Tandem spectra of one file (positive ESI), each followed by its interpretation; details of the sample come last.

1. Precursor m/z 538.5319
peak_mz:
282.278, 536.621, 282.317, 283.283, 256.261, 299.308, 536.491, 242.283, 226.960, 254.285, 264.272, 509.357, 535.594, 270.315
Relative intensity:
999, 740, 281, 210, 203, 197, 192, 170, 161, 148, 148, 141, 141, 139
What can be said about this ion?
No confident formula. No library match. Retention time: 656 s.

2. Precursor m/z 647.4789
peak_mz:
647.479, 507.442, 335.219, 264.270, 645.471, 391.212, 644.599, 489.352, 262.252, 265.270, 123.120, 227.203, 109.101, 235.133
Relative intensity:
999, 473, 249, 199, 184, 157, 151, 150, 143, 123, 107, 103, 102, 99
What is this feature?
Small ions: 109.101 C8H13+. No confident formula. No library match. Retention time: 624 s.

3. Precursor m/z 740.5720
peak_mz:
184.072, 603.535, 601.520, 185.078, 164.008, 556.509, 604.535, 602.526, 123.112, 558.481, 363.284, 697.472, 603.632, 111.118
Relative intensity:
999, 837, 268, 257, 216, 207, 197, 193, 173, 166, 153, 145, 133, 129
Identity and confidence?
No confident formula. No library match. Retention time: 570 s.

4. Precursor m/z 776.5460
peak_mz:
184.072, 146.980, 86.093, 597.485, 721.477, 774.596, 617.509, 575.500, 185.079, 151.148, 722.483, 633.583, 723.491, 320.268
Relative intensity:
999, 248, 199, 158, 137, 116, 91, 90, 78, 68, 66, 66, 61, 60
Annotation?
Likely the lipid PS 35:1 (C41H78NO10P, [M+H]+). Retention time: 578 s.
Fragment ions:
723.491 C41H72O8P+ (loss of 2 H2O + NH3)
617.509 C39H69O5+
575.500 C37H67O4+
185.079 C9H13O4+
151.148 C11H19+

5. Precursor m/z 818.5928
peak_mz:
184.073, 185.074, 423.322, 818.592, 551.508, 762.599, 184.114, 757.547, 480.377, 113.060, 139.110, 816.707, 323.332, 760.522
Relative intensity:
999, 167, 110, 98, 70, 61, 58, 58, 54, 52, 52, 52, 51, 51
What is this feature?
A weak lead: PC 36:2;O2, C44H84NO10P, [M+H]+. Retention time: 577 s.
Fragment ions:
818.592 C44H85NO10P+ (precursor)
762.599 C42H85NO8P+ (loss of C2O2)
480.377 C25H55NO5P+
323.332 C22H43O+
139.110 C9H15O+
113.060 C6H9O2+

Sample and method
Source given for the study: Homo sapiens
MS platform: maXis
Preparation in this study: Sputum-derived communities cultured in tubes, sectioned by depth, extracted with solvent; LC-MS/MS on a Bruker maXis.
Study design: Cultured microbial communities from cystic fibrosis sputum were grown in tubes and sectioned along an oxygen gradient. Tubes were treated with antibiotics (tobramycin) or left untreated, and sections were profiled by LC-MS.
Treatment: tobramycin
Material: sputum culture section
Data set: 3D WinCF Tubes
